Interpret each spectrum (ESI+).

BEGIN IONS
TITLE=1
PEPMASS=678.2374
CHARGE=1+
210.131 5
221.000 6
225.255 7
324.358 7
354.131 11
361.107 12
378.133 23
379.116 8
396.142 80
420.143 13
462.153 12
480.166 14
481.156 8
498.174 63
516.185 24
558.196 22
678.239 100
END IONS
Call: Neutral losses: C6H10O5 to 516.185, C6H12O6 to 498.174, C12H20O10 to 354.131. Tentative formulas, best first: C32H40NO15+ (84% of fragment height). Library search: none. Elutes at 4.3 min.

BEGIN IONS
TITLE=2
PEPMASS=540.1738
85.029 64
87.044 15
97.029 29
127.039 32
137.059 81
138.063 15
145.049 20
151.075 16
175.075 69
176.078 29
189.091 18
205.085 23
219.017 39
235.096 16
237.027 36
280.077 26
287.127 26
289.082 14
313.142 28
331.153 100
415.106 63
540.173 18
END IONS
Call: Fragments with one fitting formula: 97.029 C5H5O2+, 87.044 C4H7O2+, 85.029 C4H5O2+. Formula: undetermined. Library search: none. Elutes at 4.6 min.

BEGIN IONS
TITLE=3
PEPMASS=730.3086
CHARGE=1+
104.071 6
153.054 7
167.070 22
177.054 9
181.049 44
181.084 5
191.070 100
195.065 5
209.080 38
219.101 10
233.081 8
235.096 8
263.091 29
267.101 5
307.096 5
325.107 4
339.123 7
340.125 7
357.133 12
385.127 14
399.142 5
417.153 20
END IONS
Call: Fragments with one fitting formula: 104.071 C4H10NO2+. Tentative formulas, best first: C37H48NO14+ (94% of fragment height). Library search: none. Elutes at 4.9 min.

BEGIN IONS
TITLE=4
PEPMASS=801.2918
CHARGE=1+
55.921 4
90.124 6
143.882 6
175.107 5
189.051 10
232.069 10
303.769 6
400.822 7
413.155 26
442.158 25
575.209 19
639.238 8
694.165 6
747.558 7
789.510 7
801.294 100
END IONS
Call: Tentative composition C38H50NaO17+. A better scan would help confirm this. Elutes at 4.9 min.

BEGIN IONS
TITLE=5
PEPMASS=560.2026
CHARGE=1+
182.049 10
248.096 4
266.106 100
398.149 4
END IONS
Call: Tentative composition C22H34N5O10S+. (p = 0.50). Elutes at 4.3 min.
Annotated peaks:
- 398.149 C16H24N5O5S+
Possible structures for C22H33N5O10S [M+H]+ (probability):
- CSc1nc(NCC=C(C)CO)c2ncn(C3OC(COC4OC(CO)C(O)C(O)C4O)C(O)C3O)c2n1 (in silico): 0.11
- something else: 0.89

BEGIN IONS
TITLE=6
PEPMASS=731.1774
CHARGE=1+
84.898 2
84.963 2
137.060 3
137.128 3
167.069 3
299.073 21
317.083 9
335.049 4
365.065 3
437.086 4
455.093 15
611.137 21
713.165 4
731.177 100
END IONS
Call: Ion C32H36NaO18+, likely [M+Na]+ of C32H36O18; structure open. (p = 0.76). Elutes at 4.6 min.
Annotated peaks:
- 137.060 C8H9O2+
- 299.073 C11H16NaO8+
- 317.083 C11H18NaO9+
- 611.137 C28H28NaO14+
- 731.177 precursor

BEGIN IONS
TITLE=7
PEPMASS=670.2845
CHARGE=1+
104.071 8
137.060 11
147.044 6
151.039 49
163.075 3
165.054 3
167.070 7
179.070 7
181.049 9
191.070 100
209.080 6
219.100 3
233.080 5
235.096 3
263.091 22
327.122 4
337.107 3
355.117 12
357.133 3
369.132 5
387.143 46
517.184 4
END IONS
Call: Fragments with one fitting formula: 104.071 C4H10NO2+. Tentative formulas, best first: C35H44NO12+ (97% of fragment height); C33H45NNaO12+ (100% of fragment height). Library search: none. Elutes at 5.0 min.

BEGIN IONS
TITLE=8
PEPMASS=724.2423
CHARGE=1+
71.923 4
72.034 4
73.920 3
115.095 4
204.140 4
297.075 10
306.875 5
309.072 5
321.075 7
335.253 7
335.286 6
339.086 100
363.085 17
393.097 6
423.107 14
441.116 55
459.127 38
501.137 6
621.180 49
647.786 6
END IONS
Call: Tentative composition C31H43NNaO17+. This ion alone may not settle the call. (p = 0.66). Elutes at 4.0 min.
Annotated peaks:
- 309.072 C16H14NaO5+
- 363.085 C19H16NaO6+
- 393.097 C22H17O7+
- 423.107 C21H20NaO8+
- 441.116 C21H22NaO9+
- 501.137 C23H26NaO11+

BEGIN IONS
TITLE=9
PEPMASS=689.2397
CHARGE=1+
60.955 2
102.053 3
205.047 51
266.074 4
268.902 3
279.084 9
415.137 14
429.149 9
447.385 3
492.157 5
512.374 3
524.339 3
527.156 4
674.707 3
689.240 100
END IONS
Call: Ion C32H42NaO15+, likely [M+Na]+ of C32H42O15; structure open. This ion alone may not settle the call. (p = 0.73). Elutes at 4.2 min.
Annotated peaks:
- 205.047 C9H10NaO4+
- 279.084 C12H16NaO6+
- 415.137 C20H24NaO8+
- 689.240 precursor

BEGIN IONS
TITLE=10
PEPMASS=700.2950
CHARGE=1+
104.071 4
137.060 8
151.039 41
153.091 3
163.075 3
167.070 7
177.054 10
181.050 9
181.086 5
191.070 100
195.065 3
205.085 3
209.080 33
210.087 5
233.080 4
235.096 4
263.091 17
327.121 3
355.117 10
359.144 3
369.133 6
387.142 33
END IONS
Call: Tentative formulas, best first: C36H46NO13+ (94% of fragment height). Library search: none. Elutes at 5.0 min.

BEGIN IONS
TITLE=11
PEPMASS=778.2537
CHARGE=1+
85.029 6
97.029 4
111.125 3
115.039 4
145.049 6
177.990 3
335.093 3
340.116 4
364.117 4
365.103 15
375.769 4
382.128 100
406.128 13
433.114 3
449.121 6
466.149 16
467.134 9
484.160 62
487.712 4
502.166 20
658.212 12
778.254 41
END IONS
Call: Tentative composition C36H44NO18+. A better scan would help confirm this. (p = 0.69). Elutes at 4.3 min.
Annotated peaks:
- 85.029 C4H5O2+
- 145.049 C6H9O4+
- 364.117 C21H18NO5+
- 365.103 C21H17O6+
- 382.128 C21H20NO6+
- 406.128 C23H20NO6+
- 466.149 C25H24NO8+
- 467.134 C25H23O9+
- 484.160 C25H26NO9+
- 502.166 C22H30O13+•
- 658.212 C32H36NO14+
- 778.254 precursor

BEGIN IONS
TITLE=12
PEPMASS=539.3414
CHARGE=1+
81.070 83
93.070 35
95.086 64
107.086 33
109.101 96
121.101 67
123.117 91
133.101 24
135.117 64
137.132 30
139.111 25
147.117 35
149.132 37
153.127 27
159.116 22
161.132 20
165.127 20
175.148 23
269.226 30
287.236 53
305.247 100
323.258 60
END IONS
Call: Tentative composition C26H51O11+. This ion alone may not settle the call. (p = 0.61). Elutes at 4.6 min.
Annotated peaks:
- 81.070 C6H9+
- 93.070 C7H9+
- 95.086 C7H11+
- 107.086 C8H11+
- 109.101 C8H13+
- 121.101 C9H13+
- 123.117 C9H15+
- 133.101 C10H13+
- 135.117 C10H15+
- 137.132 C10H17+
- 139.111 C9H15O+
- 147.117 C11H15+
- 149.132 C11H17+
- 153.127 C10H17O+
- 159.116 C12H15+
- 161.132 C12H17+
- 165.127 C11H17O+
- 175.148 C13H19+
- 269.226 C20H29+
- 287.236 C20H31O+

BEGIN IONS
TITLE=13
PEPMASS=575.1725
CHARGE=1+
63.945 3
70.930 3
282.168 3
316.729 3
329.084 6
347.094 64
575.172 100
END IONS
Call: Tentative composition C26H32NaO13+. (p = 0.51). Elutes at 5.0 min.
Annotated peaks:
- 329.084 C12H18NaO9+
- 347.094 C12H20NaO10+
- 575.172 precursor

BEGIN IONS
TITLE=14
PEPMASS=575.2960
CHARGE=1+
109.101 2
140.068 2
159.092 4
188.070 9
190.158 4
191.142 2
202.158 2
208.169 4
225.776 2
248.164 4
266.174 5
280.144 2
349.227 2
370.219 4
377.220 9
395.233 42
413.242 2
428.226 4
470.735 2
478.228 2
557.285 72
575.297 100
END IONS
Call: Neutral losses: H2O to 557.285, C6H12O6 to 395.233. Fragments with one fitting formula: 159.092 C10H11N2+. Formula: undetermined. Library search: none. Elutes at 4.1 min.

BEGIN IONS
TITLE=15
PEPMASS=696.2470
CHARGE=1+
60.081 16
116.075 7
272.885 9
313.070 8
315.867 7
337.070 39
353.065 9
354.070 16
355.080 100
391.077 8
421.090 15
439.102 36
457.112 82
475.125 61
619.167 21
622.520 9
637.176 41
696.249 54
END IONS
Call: Neutral losses: C3H9N to 637.176. Fragments with one fitting formula: 60.081 C3H10N+. Formula: undetermined. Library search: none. Elutes at 3.5 min.

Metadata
Species: Celtis occidentalis
Instrument: Orbitrap Fusion
Run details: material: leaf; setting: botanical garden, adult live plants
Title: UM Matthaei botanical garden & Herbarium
